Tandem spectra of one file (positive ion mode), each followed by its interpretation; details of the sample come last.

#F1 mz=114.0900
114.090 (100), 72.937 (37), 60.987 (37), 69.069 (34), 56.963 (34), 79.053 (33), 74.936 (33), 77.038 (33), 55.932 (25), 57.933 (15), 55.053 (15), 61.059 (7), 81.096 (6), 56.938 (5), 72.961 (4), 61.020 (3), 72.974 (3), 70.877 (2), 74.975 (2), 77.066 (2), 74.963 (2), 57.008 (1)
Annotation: The ion is C6H12NO+. A better scan would help confirm this. Some main peaks are unassigned, so the spectrum may be mixed. Elutes at 17.7 min.

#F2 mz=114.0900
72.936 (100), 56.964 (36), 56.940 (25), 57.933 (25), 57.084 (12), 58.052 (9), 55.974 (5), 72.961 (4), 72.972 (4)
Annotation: The ion is C6H12NO+. A better scan would help confirm this. Some main peaks are unassigned, so the spectrum may be mixed. Elutes at 17.7 min.

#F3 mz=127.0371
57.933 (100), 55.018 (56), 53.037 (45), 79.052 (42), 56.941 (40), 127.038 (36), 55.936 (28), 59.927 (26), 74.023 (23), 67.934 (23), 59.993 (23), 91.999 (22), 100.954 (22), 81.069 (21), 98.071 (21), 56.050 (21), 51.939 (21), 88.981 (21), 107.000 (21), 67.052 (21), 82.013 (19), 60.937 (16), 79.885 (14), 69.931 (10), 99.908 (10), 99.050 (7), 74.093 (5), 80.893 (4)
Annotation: Best ion formula, uncertain: C6H7O3+. This spectrum alone may not be enough to confirm it. Some main peaks are unassigned, so the spectrum may be mixed. Elutes at 17.7 min.

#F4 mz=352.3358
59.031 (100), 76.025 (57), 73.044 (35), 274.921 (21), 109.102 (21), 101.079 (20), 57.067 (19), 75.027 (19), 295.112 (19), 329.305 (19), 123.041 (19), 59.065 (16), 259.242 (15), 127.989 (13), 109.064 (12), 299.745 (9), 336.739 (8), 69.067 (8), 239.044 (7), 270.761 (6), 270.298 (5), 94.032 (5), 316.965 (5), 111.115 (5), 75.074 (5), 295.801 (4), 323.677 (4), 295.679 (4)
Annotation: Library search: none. Formula: undetermined. Fragments with one fitting formula: 111.115 C8H15+, 109.064 C7H9O+. Elutes at 17.8 min.

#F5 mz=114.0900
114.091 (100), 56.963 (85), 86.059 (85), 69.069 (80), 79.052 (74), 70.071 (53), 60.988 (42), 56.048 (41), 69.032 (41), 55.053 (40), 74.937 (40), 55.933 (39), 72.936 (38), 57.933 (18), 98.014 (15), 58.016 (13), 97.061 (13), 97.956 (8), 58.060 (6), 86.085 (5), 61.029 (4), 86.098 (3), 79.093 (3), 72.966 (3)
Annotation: Ion C6H12NO+, likely [M+H]+ of C6H11NO; structure open. Elutes at 17.8 min.

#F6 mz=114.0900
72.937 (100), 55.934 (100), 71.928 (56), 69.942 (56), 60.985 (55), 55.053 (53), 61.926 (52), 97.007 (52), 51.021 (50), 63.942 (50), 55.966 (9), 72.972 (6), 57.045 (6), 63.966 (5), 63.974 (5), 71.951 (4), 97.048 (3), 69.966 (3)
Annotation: The ion is C6H12NO+. A better scan would help confirm this. Some main peaks are unassigned, so the spectrum may be mixed. Elutes at 17.8 min.

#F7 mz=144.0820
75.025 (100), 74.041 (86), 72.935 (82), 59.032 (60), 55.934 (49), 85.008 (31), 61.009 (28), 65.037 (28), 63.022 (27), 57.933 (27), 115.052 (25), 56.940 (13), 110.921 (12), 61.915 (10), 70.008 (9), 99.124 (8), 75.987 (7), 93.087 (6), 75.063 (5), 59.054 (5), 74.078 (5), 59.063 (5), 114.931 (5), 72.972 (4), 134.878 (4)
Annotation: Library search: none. Formula: undetermined. Precursor loses C3H9N to 85.008. Elutes at 17.9 min.

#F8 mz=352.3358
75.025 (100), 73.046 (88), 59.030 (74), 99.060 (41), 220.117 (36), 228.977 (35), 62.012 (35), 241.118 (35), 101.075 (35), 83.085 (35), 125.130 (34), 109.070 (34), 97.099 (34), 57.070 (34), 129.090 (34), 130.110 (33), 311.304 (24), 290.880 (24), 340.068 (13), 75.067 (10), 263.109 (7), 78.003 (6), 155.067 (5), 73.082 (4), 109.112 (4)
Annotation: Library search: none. Formula: undetermined. Fragments with one fitting formula: 83.085 C6H11+, 57.070 C4H9+. Elutes at 17.9 min.

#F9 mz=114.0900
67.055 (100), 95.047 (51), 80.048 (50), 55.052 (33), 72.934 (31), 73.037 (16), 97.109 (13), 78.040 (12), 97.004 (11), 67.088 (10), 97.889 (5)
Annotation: Ion C6H12NO+, likely [M+H]+ of C6H11NO; structure open. Some main peaks are unassigned, so the spectrum may be mixed. Elutes at 17.9 min.

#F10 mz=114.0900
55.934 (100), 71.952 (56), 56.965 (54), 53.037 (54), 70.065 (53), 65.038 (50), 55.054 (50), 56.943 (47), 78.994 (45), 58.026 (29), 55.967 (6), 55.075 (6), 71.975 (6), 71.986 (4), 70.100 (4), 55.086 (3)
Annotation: Ion C6H12NO+, likely [M+H]+ of C6H11NO; structure open. Some main peaks are unassigned, so the spectrum may be mixed. Elutes at 17.9 min.

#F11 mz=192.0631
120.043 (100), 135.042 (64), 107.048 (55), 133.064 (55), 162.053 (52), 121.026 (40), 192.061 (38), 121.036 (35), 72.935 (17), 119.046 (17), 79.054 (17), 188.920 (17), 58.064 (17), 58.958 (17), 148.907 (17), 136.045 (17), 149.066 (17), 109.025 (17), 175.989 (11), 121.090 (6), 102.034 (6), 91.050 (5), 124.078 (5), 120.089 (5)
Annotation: Ion C10H10NO3+, likely [M+H]+ of C10H9NO3; structure open. A better scan would help confirm this. Elutes at 18.0 min.
Annotated peaks: 79.054 C6H7+; 107.048 C7H7O+ loss of C3H3NO2; 120.043 C7H6NO+ loss of C3H4O2; 133.064 C9H9O+ loss of CHNO2; 135.042 C8H7O2+ loss of C2H3NO; 162.053 C9H8NO2+ loss of CH2O

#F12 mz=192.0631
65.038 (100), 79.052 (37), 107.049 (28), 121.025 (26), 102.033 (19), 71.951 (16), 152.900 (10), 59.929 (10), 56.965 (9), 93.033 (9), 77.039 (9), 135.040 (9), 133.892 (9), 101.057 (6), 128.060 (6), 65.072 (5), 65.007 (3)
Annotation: Ion C10H10NO3+, likely [M+H]+ of C10H9NO3; structure open. A better scan would help confirm this. Elutes at 18.0 min.
Annotated peaks: 65.038 C5H5+; 77.039 C6H5+; 93.033 C6H5O+ loss of C4H5NO2; 102.033 C7H4N+ loss of C3H6O3; 107.049 C7H7O+ loss of C3H3NO2

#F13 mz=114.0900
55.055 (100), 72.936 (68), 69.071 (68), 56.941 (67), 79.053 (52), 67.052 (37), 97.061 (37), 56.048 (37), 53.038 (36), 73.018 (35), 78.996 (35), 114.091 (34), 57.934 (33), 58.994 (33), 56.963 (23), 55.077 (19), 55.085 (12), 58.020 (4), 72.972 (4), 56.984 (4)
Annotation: The ion is C6H12NO+. Elutes at 18.0 min.

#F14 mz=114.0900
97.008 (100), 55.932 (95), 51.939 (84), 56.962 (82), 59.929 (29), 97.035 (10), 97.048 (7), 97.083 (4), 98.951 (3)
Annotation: Best ion formula, uncertain: C6H12NO+. Some main peaks are unassigned, so the spectrum may be mixed. Elutes at 18.0 min.

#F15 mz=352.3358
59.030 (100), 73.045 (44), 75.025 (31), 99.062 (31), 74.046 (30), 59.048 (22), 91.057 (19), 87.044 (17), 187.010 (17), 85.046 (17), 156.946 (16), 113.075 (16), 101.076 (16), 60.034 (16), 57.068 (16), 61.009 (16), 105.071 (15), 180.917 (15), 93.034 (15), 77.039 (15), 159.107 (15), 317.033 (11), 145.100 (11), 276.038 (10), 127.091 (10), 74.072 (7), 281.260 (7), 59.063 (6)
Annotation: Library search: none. Formula: undetermined. Fragments with one fitting formula: 145.100 C11H13+, 93.034 C6H5O+, 87.044 C4H7O2+, 74.072 C2H8N3+, 59.048 C3H7O+. Elutes at 18.1 min.

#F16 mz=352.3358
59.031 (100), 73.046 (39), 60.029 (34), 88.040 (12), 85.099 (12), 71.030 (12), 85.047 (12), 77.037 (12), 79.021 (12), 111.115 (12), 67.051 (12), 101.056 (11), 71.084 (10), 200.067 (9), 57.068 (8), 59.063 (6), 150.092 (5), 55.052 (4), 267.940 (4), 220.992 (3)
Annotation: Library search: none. Formula: undetermined. Fragments with one fitting formula: 111.115 C8H15+, 88.040 C3H6NO2+, 77.037 C6H5+, 71.084 C5H11+. Elutes at 18.1 min.

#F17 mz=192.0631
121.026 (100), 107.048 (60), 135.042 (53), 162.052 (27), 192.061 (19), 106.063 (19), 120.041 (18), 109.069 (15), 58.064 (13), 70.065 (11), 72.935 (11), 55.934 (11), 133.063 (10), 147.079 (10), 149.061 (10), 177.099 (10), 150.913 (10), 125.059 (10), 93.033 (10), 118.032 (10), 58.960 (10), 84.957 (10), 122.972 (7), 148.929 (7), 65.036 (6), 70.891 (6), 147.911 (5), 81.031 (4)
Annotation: Best ion formula, uncertain: C10H10NO3+. A better scan would help confirm this. Elutes at 18.1 min.

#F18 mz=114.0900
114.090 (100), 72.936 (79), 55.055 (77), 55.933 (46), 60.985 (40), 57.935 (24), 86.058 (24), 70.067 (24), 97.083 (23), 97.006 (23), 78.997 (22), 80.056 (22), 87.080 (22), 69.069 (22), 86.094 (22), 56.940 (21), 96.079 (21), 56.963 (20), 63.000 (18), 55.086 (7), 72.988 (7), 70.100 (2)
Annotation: The ion is C6H12NO+. A better scan would help confirm this. Some main peaks are unassigned, so the spectrum may be mixed. Elutes at 18.2 min.

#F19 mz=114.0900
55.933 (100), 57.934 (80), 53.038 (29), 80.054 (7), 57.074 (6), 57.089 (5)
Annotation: Best ion formula, uncertain: C6H12NO+. A better scan would help confirm this. Some main peaks are unassigned, so the spectrum may be mixed. Elutes at 18.2 min.

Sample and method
Organism or sample type: Brachypodium distachyon
MS platform: 6520 Quadrupole Time-of-Flight LC/MS
This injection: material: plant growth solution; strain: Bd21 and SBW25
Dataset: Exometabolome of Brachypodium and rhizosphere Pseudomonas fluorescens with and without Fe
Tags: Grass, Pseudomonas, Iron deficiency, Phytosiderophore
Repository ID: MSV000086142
